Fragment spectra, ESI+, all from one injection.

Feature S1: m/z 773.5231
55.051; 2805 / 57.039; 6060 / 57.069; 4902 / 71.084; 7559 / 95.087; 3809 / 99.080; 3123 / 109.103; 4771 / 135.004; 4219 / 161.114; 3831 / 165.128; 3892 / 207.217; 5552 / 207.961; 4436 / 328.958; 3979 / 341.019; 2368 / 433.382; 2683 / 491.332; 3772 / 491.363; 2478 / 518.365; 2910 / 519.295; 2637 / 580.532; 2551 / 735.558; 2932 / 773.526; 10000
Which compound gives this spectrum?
By mass alone: 165.128 C11H17O+, 57.069 C4H9+. It comes off at 217 s.

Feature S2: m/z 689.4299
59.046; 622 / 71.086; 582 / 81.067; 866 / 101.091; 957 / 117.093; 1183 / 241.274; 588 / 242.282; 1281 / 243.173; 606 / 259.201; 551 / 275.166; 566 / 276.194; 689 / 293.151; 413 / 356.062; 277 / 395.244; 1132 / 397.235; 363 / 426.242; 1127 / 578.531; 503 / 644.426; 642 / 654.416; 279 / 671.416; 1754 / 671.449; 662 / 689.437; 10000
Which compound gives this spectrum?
Losses from the precursor: H2O to 671.416. By mass alone: 71.086 C5H11+. It comes off at 196 s.

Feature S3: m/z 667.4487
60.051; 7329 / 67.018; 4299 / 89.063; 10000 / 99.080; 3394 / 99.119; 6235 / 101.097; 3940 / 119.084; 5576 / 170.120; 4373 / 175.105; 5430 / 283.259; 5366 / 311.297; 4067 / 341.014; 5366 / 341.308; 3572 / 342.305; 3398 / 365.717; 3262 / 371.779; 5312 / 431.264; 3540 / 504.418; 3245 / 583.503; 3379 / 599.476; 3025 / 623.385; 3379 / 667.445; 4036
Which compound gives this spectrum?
By mass alone: 101.097 C6H13O+. It comes off at 197 s.

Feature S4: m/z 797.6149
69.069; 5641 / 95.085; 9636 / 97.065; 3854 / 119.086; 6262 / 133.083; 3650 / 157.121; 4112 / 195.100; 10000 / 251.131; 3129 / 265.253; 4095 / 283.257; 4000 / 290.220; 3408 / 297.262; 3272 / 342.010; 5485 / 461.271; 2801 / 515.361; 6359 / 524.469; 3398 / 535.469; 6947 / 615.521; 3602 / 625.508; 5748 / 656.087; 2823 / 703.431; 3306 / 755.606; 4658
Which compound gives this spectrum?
Losses from the precursor: C2H2O to 755.606. By mass alone: 119.086 C9H11+, 69.069 C5H9+. It comes off at 214 s.

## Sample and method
Organism: Antarctic bacteria
Mass spectrometer: Agilent QTOF
Study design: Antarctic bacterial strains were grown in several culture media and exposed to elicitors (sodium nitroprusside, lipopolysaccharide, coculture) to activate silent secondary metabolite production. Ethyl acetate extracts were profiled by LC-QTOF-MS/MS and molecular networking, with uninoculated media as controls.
Treatment: sodium nitroprusside (SNP)
Medium: SCA
Dataset: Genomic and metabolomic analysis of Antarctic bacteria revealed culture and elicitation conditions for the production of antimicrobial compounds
Keywords: Metabolome, Antarctic, Bacteria
Accession: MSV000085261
